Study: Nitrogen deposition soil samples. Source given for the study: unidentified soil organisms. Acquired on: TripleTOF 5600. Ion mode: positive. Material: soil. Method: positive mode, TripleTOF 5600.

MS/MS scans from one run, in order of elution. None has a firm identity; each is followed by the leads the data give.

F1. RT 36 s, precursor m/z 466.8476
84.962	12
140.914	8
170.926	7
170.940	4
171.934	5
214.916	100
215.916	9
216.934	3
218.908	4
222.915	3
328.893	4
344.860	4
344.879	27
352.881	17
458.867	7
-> Reads as inorganic or metal-containing ion.

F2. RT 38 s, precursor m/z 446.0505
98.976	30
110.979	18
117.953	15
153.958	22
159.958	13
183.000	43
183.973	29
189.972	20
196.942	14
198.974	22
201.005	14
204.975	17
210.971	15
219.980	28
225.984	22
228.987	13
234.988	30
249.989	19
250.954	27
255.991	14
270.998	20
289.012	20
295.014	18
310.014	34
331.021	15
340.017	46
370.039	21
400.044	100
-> Mass differences fit CH2O2 to 400.044. Tentative formulas, best first: C15H16N3O11S+ (100% of fragment height); C21H18Cl2N3O2S+ (100% of fragment height); C19H16N3O6S2+ (100% of fragment height).

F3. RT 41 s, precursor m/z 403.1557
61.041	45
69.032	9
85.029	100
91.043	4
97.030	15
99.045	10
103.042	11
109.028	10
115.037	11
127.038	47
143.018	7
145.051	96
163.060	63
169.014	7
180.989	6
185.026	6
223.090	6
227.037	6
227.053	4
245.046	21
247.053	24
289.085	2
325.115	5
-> Fragments with one fitting formula: 99.045 C5H7O2+, 85.029 C4H5O2+.

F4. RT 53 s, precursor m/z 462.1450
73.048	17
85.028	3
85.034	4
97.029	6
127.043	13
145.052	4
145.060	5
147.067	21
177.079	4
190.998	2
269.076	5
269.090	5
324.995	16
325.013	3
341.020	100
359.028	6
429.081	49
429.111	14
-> Reads as siloxane background ion.

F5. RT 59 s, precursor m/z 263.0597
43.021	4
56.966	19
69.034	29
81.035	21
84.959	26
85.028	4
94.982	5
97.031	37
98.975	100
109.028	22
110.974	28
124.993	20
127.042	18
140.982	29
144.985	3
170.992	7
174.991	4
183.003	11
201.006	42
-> Tentative formulas, best first: C10H13ClFN2O3+ (76% of fragment height).

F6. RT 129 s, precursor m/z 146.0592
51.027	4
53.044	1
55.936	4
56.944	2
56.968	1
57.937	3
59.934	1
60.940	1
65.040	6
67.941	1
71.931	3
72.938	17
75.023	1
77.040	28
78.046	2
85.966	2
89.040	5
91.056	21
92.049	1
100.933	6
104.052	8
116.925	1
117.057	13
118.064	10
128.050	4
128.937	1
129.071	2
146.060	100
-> The ion is C9H8NO+. A better scan would help confirm this.

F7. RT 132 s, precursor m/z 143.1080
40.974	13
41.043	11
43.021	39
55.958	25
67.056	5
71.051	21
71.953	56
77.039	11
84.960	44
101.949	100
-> Fragments with one fitting formula: 67.056 C5H7+.

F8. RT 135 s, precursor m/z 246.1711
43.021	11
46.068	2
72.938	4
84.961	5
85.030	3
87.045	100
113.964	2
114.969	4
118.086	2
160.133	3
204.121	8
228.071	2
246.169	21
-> Fragments with one fitting formula: 87.045 C4H7O2+. Tentative formulas, best first: C12H24NO4+ (42% of fragment height).

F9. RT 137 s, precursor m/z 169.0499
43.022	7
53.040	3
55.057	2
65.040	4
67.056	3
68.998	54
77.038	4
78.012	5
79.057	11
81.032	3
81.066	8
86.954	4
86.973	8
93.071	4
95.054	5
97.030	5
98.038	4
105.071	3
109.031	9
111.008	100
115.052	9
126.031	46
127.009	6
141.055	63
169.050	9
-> Tentatively 2,6-Dimethoxyquinone, COC1=CC(=O)C=C(OC)C1=O (C8H8O4, [M+H]+). Likely class: Organooxygen compounds.
Peak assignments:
65.040 C5H5+ (loss of C3H4O4)
68.998 C3HO2+ (loss of C5H8O2)
77.038 C6H5+ (loss of C2H4O4)
97.030 C5H5O2+ (loss of C3H4O2)
111.008 C5H3O3+ (loss of C3H6O)
141.055 C7H9O3+ (loss of CO)
169.050 C8H9O4+ (precursor)
Ranked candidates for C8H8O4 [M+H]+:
2,6-Dimethoxyquinone, COC1=CC(=O)C=C(OC)C1=O 57%
2,5-Dimethoxy-1,4-benzoquinone, COC1=CC(=O)C(OC)=CC1=O 14%
4,5-dimethoxycyclohexa-3,5-diene-1,2-dione, COC1=CC(=O)C(=O)C=C1OC 5%
3,5-dimethoxycyclohexa-3,5-diene-1,2-dione, COC1=CC(=O)C(=O)C(OC)=C1 4%
something else 20%

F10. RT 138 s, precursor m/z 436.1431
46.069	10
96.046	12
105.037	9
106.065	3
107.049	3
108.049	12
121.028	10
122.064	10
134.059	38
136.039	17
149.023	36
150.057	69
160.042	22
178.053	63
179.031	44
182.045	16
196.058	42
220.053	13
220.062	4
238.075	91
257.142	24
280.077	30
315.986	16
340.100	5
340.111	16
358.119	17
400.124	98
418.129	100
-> The ion is C17H26NO12+. A better scan would help confirm this.

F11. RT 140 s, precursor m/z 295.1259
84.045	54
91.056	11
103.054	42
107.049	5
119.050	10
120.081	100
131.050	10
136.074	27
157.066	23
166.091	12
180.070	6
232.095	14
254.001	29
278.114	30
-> Fragments with one fitting formula: 120.081 C8H10N+, 84.045 C4H6NO+. Commonly read as 120.081 (phenylalanine immonium), 84.045 (glutamate or glutamine fragment), though other structures fit.

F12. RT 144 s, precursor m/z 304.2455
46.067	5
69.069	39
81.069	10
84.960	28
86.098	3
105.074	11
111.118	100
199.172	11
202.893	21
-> Fragments with one fitting formula: 111.118 C8H15+, 69.069 C5H9+, 46.067 C2H8N+.

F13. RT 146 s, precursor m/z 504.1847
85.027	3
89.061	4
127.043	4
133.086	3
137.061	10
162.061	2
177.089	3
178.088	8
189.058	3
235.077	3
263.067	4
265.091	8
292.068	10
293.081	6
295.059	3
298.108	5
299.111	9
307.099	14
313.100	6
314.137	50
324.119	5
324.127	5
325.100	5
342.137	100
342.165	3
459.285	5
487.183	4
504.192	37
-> Tentative formulas, best first: C25H30NO10+ (93% of fragment height).

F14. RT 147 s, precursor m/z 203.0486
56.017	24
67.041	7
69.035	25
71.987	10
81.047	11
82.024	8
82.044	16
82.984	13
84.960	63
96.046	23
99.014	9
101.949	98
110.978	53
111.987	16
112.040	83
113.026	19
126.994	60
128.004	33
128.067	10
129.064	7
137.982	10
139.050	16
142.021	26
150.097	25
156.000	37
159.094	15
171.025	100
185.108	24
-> Mass differences fit C3H9NO2 to 111.987. Fragments with one fitting formula: 112.040 C5H6NO2+, 96.046 C5H6NO+, 81.047 C4H5N2+, 69.035 C4H5O+.

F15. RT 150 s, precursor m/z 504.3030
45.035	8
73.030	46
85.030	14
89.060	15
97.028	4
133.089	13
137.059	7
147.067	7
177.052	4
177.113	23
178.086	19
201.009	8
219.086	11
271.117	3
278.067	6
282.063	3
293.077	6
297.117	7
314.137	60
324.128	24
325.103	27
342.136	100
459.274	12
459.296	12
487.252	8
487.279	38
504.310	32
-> Mass differences fit NH3 to 487.279. Fragments with one fitting formula: 89.060 C4H9O2+, 73.030 C3H5O2+, 45.035 C2H5O+. Commonly read as 89.060 (polyethylene glycol unit), though other structures fit.
